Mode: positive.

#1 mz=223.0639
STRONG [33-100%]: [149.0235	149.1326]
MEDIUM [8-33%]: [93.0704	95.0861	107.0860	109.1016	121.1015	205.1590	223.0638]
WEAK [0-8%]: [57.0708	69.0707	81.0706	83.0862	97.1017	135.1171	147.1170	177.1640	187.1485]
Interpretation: Low-mass fragments fit 107.0860 C8H11+, 95.0861 C7H11+, 93.0704 C7H9+, 81.0706 C6H9+, 69.0707 C5H9+, 57.0708 C4H9+. Eluted at 14.5 min.

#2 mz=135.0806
STRONG [33-100%]: [73.0656	107.0497 [C7H7O+ (loss of C2H4)]	107.0861 [C8H11+ (loss of CO)]	135.0808 [C9H11O+ (precursor)]]
MEDIUM [8-33%]: [59.0500 [C3H7O+ (loss of C6H4)]	79.0550 [C6H7+ (loss of C3H4O)]	89.0605	91.0550 [C7H7+ (loss of C2H4O)]	93.0705 [C7H9+ (loss of C2H2O)]	95.0497 [C6H7O+ (loss of C3H4)]	105.0454]
WEAK [0-8%]: [53.0394 [C4H5+ (loss of C5H6O)]	67.0551 [C5H7+ (loss of C4H4O)]	73.0292	77.0392	81.0708 [C6H9+ (loss of C3H2O)]	105.0704 [C8H9+ (loss of CH2O)]	117.0704]
Interpretation: Ion formula C9H11O+; adduct and structure open. Eluted at 14.5 min.

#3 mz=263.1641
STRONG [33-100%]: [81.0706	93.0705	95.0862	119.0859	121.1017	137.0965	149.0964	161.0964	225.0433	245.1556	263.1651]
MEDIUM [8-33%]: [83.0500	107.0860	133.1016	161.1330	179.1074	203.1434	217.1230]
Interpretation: Losses from the precursor: C2H6O to 217.1230, C2H4O2 to 203.1434. Low-mass fragments fit 161.1330 C12H17+, 133.1016 C10H13+, 121.1017 C9H13+, 119.0859 C9H11+, 107.0860 C8H11+, 95.0862 C7H11+, 93.0705 C7H9+, 83.0500 C5H7O+, 81.0706 C6H9+. Eluted at 14.5 min.

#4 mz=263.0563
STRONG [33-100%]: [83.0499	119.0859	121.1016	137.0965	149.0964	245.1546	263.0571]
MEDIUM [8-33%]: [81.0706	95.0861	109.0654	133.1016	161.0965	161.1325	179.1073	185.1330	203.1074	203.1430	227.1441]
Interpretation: Low-mass fragments fit 109.0654 C7H9O+, 83.0499 C5H7O+. Eluted at 14.5 min.

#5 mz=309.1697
STRONG [33-100%]: [81.0707 [C6H9+]	93.0705 [C7H9+]	95.0861 [C7H11+]	107.0862 [C8H11+]	109.1017 [C8H13+]	119.0858 [C9H11+]	121.1014 [C9H13+]	123.0808 [C8H11O+]	131.0858 [C10H11+]	133.1014 [C10H13+]	145.1016 [C11H13+]	149.0963 [C10H13O+]	163.1119 [C11H15O+]	165.0914 [C10H13O2+]	193.1228 [C12H17O2+]	273.1855	291.1595 [C17H23O4+ (loss of H2O)]	291.1959]
Interpretation: Best ion formula, uncertain: C17H25O5+. Eluted at 14.5 min.

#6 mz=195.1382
STRONG [33-100%]: [81.0706 [C6H9+]	93.0705 [C7H9+]	95.0861 [C7H11+]	107.0860 [C8H11+ (loss of C4H8O2)]	121.1016 [C9H13+ (loss of C3H6O2)]	135.1171 [C10H15+ (loss of C2H4O2)]	145.0286	177.0550	177.1642]
MEDIUM [8-33%]: [69.0706 [C5H9+]	79.0551 [C6H7+]	137.0963 [C9H13O+ (loss of C3H6O)]	137.1326 [C10H17+ (loss of C2H2O2)]	149.1326 [C11H17+ (loss of CH2O2)]	159.1169 [C12H15+ (loss of 2 H2O)]	163.0395	177.1280 [C12H17O+ (loss of H2O)]	195.1385 [C12H19O2+ (precursor)]]
Interpretation: Ion formula C12H19O2+; adduct and structure open. Eluted at 14.5 min.

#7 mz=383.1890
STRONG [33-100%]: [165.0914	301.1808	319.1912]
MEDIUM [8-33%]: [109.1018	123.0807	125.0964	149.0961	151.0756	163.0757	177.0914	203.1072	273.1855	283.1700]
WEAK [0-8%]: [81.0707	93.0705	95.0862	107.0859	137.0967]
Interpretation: Tentative formulas, best first: C20H31O5S+ 0.83. Assuming C20H31O5S+: fragments: 319.1912 C19H27O4+, 301.1808 C19H25O3+, 283.1700 C19H23O2+, 273.1855 C18H25O2+, 203.1072 C13H15O2+, 177.0914 C11H13O2+, 165.0914 C10H13O2+, 163.0757 C10H11O2+, 151.0756 C9H11O2+, 149.0961 C10H13O+, 137.0967 C9H13O+, 125.0964 C8H13O+, 123.0807 C8H11O+, 109.1018 C8H13+, 107.0859 C8H11+, 95.0862 C7H11+, 93.0705 C7H9+, 81.0707 C6H9+. Eluted at 14.5 min.

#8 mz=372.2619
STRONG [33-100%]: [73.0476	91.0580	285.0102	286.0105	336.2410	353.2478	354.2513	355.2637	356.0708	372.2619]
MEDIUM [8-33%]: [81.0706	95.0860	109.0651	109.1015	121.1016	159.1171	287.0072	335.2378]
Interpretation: Ion formula C24H35O3+; adduct and structure open. The selected precursor is its M+1 isotope peak. Eluted at 14.5 min.

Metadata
Source given for the study: C57BL/6
Acquired on: Q-Exactive
Study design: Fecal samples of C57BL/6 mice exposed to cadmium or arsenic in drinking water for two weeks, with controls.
Sample metadata: method: nanoLC Q-Exactive positive DDA
Dataset: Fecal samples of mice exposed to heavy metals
